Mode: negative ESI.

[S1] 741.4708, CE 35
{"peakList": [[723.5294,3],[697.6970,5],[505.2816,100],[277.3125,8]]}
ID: No confident formula. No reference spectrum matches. tR 5904 s.

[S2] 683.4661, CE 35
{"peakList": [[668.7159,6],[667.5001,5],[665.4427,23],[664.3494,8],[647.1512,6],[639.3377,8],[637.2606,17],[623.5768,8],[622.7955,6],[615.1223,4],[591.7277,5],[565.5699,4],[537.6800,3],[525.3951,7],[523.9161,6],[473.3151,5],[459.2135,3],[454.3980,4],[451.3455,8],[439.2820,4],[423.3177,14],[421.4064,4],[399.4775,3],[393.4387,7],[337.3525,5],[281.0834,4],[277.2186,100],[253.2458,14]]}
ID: Best ion formula, uncertain: C38H68O8P-. Class: Glycerophospholipids. tR 5928 s.
Peaks:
277.2186 = C18H29O2-
421.4064 = C28H53O2-
525.3951 = C27H58O7P- loss of C11H10O

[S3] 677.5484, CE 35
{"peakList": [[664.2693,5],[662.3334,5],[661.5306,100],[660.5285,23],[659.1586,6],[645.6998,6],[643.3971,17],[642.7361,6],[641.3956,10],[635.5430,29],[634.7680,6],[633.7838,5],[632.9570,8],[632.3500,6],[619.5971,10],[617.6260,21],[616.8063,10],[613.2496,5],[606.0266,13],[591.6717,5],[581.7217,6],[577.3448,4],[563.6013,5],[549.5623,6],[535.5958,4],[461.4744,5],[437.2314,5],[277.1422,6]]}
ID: Likely inorganic or metal-containing ion. tR 5935 s.

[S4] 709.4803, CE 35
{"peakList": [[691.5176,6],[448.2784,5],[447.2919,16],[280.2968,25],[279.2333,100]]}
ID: Candidate ion formulas, none certain: C47H65O5- (score 0.10, explains 55%). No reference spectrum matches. tR 5953 s.

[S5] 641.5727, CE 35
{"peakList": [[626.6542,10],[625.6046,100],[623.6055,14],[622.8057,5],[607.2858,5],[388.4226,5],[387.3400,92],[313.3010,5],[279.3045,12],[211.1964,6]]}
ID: Best ion formula, uncertain: C39H77O6-. Much of the strong signal is not assigned to this ion. tR 6001 s.

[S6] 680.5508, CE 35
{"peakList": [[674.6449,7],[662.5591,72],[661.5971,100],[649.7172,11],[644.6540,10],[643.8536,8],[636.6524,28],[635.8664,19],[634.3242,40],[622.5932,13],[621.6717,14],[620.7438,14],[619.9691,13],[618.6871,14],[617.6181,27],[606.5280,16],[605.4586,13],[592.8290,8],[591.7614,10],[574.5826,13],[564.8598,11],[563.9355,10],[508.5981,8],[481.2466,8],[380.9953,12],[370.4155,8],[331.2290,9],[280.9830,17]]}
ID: Likely inorganic or metal-containing ion. The spectrum may be mixed. tR 6033 s.

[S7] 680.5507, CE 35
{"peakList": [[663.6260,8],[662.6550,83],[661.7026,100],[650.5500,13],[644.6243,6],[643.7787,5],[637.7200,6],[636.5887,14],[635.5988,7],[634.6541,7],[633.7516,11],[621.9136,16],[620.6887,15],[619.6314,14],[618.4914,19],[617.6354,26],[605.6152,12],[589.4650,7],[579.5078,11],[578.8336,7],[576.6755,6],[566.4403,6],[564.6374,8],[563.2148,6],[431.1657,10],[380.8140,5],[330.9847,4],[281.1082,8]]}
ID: Likely inorganic or metal-containing ion. tR 6111 s.

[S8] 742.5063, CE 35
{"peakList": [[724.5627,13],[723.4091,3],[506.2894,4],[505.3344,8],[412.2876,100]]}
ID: Candidate ion formulas, none certain: C47H68NO6- (score 0.19, explains 65%). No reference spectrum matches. tR 6113 s.

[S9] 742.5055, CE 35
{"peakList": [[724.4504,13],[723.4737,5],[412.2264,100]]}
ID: Candidate ion formulas, none certain: C47H68NO6- (score 0.24, explains 51%); C40H73NO9P- (score 0.08, explains 51%). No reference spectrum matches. tR 6190 s.

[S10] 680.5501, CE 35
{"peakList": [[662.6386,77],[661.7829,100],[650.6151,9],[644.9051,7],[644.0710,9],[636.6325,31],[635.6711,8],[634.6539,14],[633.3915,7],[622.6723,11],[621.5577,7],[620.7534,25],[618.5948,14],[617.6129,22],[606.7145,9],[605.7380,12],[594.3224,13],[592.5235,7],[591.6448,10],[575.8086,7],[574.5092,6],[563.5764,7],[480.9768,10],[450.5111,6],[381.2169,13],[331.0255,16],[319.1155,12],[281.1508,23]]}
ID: Likely inorganic or metal-containing ion. tR 6198 s.

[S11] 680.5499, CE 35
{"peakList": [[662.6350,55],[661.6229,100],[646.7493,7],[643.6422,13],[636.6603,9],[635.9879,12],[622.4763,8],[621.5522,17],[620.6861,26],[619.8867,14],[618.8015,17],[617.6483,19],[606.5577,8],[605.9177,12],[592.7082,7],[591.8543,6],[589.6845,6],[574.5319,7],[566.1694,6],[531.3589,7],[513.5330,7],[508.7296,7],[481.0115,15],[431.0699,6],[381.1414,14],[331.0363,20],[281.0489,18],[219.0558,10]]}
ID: Likely inorganic or metal-containing ion. The spectrum may be mixed. tR 6218 s.

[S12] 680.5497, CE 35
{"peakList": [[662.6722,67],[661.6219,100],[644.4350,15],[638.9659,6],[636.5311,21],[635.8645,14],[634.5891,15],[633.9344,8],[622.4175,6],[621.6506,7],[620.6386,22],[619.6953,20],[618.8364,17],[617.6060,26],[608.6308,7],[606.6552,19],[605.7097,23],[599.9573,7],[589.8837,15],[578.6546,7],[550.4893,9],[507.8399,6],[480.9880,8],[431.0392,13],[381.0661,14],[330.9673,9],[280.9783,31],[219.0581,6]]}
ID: Likely inorganic or metal-containing ion. The spectrum may be mixed. tR 6256 s.

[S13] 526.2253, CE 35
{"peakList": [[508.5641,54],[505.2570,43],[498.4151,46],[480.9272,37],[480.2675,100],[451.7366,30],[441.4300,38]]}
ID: Best ion formula, uncertain: C20H36N3O13-. Much of the strong signal is not assigned to this ion. The spectrum may be mixed. tR 6303 s.

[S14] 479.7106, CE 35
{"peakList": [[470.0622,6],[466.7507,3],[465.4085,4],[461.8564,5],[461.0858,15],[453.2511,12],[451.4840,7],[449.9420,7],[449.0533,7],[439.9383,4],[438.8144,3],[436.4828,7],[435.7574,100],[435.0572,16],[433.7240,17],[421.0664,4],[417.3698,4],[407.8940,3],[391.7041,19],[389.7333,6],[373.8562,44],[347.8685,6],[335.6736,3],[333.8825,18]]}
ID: Likely inorganic or metal-containing ion. The spectrum may be mixed. tR 6327 s.

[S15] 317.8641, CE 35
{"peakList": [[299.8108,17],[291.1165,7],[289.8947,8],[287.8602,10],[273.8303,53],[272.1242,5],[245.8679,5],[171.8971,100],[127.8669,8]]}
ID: Likely inorganic or metal-containing ion. tR 6329 s.

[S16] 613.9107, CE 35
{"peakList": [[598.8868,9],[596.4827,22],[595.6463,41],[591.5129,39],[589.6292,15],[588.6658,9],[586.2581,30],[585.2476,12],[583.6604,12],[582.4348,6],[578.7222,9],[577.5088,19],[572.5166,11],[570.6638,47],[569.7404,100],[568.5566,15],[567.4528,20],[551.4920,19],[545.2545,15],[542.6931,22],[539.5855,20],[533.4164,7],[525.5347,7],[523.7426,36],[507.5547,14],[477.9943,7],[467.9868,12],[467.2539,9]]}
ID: Likely inorganic or metal-containing ion. The spectrum may be mixed. tR 6330 s.

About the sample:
Mass spectrometer: LTQ-FT (Thermo Fisher Scientific)
Sample metadata: blank injection
Project: LC-MS analysis of parsley
Accession: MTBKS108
